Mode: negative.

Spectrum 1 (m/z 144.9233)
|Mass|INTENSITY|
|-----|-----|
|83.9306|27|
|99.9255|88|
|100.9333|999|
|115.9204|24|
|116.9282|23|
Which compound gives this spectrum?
Reads as inorganic or metal-containing ion. Retention time: 9.0 min. Collision energy 35.

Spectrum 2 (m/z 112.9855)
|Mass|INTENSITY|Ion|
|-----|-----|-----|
|68.9954|999|CF3- loss of CO2|
|69.0343|20||
|84.9903|53|CF3O- loss of CO|
|112.9852|27|C2F3O2- (precursor)|
Identity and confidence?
[M-H]- of C2HF3O2, probably Trifluoroacetic acid, O=C(O)C(F)(F)F. Likely class: Carboxylic acids and derivatives. Retention time: 9.0 min. Collision energy 35.
Candidates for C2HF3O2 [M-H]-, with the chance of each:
  Trifluoroacetic acid, O=C(O)C(F)(F)F: 81%
  something else: 19%

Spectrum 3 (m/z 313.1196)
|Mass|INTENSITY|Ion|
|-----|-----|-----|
|59.0136|147|C2H3O2-|
|73.0418|88||
|122.0610|148|C7H8NO-|
|185.0081|99||
|213.1032|305|C13H13N2O-|
|241.1352|122||
|251.1188|173|C16H15N2O- loss of CH2O3|
|269.1299|225||
|285.1243|272|C16H17N2O3- loss of CO|
|313.1192|999|C17H17N2O4- (precursor)|
What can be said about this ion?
Likely formula C17H18N2O4 ([M-H]-, ion C17H17N2O4-). Retention time: 9.2 min. Collision energy 35.
Candidates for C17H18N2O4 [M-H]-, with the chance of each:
  C=CC1=C(C)C(=O)NC1=Cc1[nH]c(C=O)c(CCC(=O)O)c1C: 30%
  C=CC1=C(C)C(=Cc2[nH]c(C=O)c(CCC(=O)O)c2C)NC1=O: 22%
  something else: 48%

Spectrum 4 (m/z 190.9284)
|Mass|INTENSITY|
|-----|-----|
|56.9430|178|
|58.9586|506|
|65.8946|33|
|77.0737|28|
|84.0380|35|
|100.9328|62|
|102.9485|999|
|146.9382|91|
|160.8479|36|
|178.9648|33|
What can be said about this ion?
Reads as inorganic or metal-containing ion. Retention time: 9.3 min. Collision energy 35.

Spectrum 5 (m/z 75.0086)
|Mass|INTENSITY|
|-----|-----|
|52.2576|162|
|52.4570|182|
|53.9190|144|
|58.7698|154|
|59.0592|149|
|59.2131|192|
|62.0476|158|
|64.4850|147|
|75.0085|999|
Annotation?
Ion formula C2H3O3-; adduct and structure open. May be an in-source fragment. Some main peaks are unassigned, so the spectrum may be mixed. Retention time: 9.2 min. Collision energy 35.

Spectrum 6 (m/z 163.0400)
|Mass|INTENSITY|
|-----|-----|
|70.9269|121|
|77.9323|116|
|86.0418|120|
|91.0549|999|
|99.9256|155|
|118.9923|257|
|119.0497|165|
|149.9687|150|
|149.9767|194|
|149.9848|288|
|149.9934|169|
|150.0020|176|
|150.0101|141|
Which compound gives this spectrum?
[M-H]- of C9H8O3; best candidate, uncertain: Phenylpyruvic acid, O=C(O)C(=O)Cc1ccccc1. Some main peaks are unassigned, so the spectrum may be mixed. Retention time: 9.1 min. Collision energy 35.

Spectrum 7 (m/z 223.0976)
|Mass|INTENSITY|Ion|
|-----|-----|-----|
|59.0137|501|C2H3O2-|
|179.1072|516|C11H15O2- loss of CO2|
|203.0932|429||
|223.0968|999|C12H15O4- (precursor)|
What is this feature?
Likely formula C12H16O4 ([M-H]-, ion C12H15O4-). Retention time: 9.0 min. Collision energy 35.
Candidates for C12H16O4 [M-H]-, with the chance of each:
  CC(=CC1CCC2CC(=O)OC1C2)C(=O)O: 5%
  C=C(CC1CCC2CC(=O)OC1C2)C(=O)O: 3%
  CC12CCCC(C(=O)O)C1(O)C=CC(=O)C2 (in silico): 3%
  something else: 89%

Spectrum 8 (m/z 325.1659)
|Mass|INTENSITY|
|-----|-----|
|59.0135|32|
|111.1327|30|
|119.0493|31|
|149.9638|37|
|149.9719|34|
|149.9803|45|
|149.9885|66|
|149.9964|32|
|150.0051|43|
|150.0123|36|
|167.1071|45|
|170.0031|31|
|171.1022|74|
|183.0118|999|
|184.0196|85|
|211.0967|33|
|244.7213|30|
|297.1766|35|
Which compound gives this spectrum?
Tentative composition C17H25O6-. The spectrum may be mixed. Retention time: 9.2 min. Collision energy 35.

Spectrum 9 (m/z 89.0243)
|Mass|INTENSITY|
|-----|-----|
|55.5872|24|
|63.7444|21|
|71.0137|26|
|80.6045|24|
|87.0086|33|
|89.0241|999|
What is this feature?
Likely formula C3H6O3 ([M-H]-, ion C3H5O3-). Retention time: 9.2 min. Collision energy 35.

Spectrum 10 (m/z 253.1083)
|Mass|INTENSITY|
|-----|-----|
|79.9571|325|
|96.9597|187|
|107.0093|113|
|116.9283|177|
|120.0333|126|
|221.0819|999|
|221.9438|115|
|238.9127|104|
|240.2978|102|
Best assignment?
Tentative composition C13H17O5-. Some main peaks are unassigned, so the spectrum may be mixed. Retention time: 9.1 min. Collision energy 35.

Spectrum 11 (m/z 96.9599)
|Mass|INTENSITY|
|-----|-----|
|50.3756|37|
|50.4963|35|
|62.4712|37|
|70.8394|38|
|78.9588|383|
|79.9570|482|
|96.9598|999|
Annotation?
Ion formula HO4S-; adduct and structure open. May be an in-source fragment. Retention time: 9.1 min. Collision energy 35.

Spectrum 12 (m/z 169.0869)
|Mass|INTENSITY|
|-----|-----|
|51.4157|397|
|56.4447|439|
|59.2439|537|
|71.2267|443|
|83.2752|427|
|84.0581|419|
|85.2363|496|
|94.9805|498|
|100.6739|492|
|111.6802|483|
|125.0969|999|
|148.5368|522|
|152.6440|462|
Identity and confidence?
Likely formula C9H14O3 ([M-H]-, ion C9H13O3-). Some main peaks are unassigned, so the spectrum may be mixed. Retention time: 9.2 min. Collision energy 35.

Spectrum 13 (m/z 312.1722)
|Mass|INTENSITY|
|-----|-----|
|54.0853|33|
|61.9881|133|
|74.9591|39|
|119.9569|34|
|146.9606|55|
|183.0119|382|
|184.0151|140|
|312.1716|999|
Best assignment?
Ion formula C17H27O3S-; adduct and structure open. Likely class: Benzene and substituted derivatives. What was isolated is the M+1 isotope of that ion. Retention time: 9.0 min. Collision energy 35.

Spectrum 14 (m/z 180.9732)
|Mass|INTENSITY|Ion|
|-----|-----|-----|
|58.0174|83||
|60.0303|83||
|92.9197|368||
|92.9934|909||
|93.0344|98||
|101.1163|89||
|112.9852|999|C2F3O2- loss of CHNaO2|
|136.9833|786|C2HF3NaO2- loss of CO2|
|180.9734|128|C3HF3NaO4- (precursor)|
Annotation?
[M-H+HCOONa]- of C2HF3O2, probably Trifluoroacetic acid, O=C(O)C(F)(F)F. This ion alone may not settle the call. The spectrum may be mixed. Retention time: 9.1 min. Collision energy 35.

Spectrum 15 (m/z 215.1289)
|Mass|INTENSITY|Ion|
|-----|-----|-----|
|59.9039|112||
|100.9335|137||
|135.8503|133||
|153.1280|764|C10H17O- loss of CH2O3|
|168.1780|112||
|197.1180|390|C11H17O3- loss of H2O|
|210.9030|135||
|215.1283|999|C11H19O4- (precursor)|
Identity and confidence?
Ion formula C11H19O4-; adduct and structure open. This scan alone may not settle the call. Retention time: 9.2 min. Collision energy 35.

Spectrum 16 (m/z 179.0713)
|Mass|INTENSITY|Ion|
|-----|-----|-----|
|57.0740|68||
|75.9063|76||
|84.9903|573||
|92.0265|999|C6H4O-•|
|93.0343|266|C6H5O- loss of C4H6O2|
|122.9590|93||
|135.9519|72||
|136.0162|215|C7H4O3-•|
|137.0242|139|C7H5O3- loss of C3H6|
|150.9539|133||
|169.2043|77||
|179.0709|526|C10H11O3- (precursor)|
Identity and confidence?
Likely formula C10H12O3 ([M-H]-, ion C10H11O3-). This scan alone may not settle the call. Retention time: 9.1 min. Collision energy 35.
Candidates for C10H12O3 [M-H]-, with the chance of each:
  Isopropylparaben, CC(C)OC(=O)c1ccc(O)cc1: 26%
  Propylparaben, CCCOC(=O)c1ccc(O)cc1: 7%
  propyl 3-hydroxybenzoate, CCCOC(=O)c1cccc(O)c1: 3%
  something else: 64%

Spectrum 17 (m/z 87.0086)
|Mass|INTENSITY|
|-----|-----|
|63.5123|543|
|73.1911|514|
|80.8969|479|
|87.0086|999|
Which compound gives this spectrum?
Ion formula C3H3O3-; adduct and structure open. May be an in-source fragment. Some main peaks are unassigned, so the spectrum may be mixed. Retention time: 9.1 min. Collision energy 35.

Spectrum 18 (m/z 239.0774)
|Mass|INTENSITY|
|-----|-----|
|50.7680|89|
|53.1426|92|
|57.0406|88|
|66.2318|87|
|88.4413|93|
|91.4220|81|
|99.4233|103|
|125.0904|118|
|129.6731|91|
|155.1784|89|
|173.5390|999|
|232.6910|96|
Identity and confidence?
Ion formula C8H15O8-; adduct and structure open. This scan alone may not settle the call. Some main peaks are unassigned, so the spectrum may be mixed. Retention time: 9.3 min. Collision energy 35.

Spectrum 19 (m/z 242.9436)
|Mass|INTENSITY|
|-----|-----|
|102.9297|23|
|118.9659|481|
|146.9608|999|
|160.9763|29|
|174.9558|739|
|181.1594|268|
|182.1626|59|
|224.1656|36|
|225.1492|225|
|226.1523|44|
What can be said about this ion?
Reads as inorganic or metal-containing ion. This scan alone may not settle the call. Retention time: 9.2 min. Collision energy 35.

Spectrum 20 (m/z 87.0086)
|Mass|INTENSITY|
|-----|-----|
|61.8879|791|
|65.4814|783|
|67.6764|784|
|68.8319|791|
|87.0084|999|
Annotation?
Ion formula C3H3O3-; adduct and structure open. May be an in-source fragment. Some main peaks are unassigned, so the spectrum may be mixed. Retention time: 9.2 min. Collision energy 35.

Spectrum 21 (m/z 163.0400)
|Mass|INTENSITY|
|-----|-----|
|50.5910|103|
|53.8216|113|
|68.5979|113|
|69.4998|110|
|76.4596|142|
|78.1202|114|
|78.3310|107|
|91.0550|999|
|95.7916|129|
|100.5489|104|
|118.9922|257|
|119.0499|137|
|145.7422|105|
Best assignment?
[M-H]- of C9H8O3, probably Phenylpyruvic acid, O=C(O)C(=O)Cc1ccccc1. Some main peaks are unassigned, so the spectrum may be mixed. Retention time: 9.0 min. Collision energy 35.

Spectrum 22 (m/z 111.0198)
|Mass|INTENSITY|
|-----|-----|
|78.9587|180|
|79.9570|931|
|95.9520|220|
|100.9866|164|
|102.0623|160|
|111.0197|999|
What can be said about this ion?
Reads as inorganic or metal-containing ion. Retention time: 9.1 min. Collision energy 35.

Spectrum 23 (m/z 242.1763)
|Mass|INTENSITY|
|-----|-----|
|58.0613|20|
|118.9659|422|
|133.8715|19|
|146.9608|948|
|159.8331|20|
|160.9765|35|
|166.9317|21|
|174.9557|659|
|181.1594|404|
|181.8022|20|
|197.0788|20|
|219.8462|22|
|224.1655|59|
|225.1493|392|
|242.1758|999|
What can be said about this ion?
Likely formula C13H25NO3 ([M-H]-, ion C13H24NO3-). Some main peaks are unassigned, so the spectrum may be mixed. Retention time: 9.3 min. Collision energy 35.

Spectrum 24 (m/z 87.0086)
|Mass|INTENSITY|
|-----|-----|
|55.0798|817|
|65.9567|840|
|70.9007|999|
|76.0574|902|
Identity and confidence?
Ion formula C3H3O3-; adduct and structure open. May be an in-source fragment. Some main peaks are unassigned, so the spectrum may be mixed. Retention time: 9.2 min. Collision energy 35.

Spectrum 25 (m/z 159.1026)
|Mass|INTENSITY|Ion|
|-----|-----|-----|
|70.8790|85||
|83.9305|144||
|100.9474|68||
|102.9883|428||
|113.0969|999|C7H13O- loss of CH2O2|
|130.9834|350||
|159.1023|481|C8H15O3- (precursor)|
Identity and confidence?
Tentative composition C8H15O3-. Retention time: 9.0 min. Collision energy 35.

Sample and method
Species: Homo sapiens
Acquired on: Thermo Fusion Tribrid Orbitrap
Material: colon biopsy
Clinical group: non-IBD control
Treatment: none (non-IBD control)
This injection: factor: Control; sample source: Biopsy; chromatography: Reversed phase; ACQUITY UPLC CSH C18 (100 x 1 mm, 1.7 um)
Study: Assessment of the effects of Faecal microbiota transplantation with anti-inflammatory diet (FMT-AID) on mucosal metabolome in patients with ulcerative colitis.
